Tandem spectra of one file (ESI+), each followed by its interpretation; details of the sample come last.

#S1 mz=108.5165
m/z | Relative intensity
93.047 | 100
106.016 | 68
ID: Reads as inorganic or metal-containing ion. This scan alone may not settle the call. Elutes at 13.4 min.

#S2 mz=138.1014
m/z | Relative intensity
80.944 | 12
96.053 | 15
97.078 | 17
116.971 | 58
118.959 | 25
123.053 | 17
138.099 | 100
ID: Ion formula probably C7H12N3+. This scan alone may not settle the call. Elutes at 13.4 min.

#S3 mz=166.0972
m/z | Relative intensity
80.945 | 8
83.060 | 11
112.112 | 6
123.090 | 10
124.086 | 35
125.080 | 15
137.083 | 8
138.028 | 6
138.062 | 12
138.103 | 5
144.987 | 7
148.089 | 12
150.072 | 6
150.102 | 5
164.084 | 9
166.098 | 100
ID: Composition C8H12N3O+; not identified further. This scan alone may not settle the call. Elutes at 13.4 min.

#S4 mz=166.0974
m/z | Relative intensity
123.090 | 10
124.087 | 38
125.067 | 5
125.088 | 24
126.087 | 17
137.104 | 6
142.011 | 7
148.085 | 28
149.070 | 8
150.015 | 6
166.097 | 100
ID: Composition C8H12N3O+; not identified further. This scan alone may not settle the call. Elutes at 13.4 min.

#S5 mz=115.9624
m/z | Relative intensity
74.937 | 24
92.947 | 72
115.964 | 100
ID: Reads as inorganic or metal-containing ion. This scan alone may not settle the call. Elutes at 13.3 min.

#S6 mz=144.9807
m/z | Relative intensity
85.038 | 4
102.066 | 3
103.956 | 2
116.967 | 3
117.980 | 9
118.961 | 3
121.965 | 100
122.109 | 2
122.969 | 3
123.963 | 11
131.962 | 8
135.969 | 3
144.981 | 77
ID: Reads as inorganic or metal-containing ion. Elutes at 13.3 min.

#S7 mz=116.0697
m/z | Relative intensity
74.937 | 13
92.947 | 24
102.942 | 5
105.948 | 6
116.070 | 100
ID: Ion formula probably C5H10NO2+. Elutes at 13.4 min.

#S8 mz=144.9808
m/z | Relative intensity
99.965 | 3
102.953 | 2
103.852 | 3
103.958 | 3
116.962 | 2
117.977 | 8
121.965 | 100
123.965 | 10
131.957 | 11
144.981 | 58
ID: Reads as inorganic or metal-containing ion. Elutes at 13.4 min.

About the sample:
Organism or sample type: Citrus sinensis
Instrument: maXis 4G
Preparation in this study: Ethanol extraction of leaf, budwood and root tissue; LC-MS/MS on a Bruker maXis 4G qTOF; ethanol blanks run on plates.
Disease rating: 3
Extract: ethanol
Setting: orchard grove
Genotype: rootstock Swingle
Material: Roots
Strain: Valencia scion
Title: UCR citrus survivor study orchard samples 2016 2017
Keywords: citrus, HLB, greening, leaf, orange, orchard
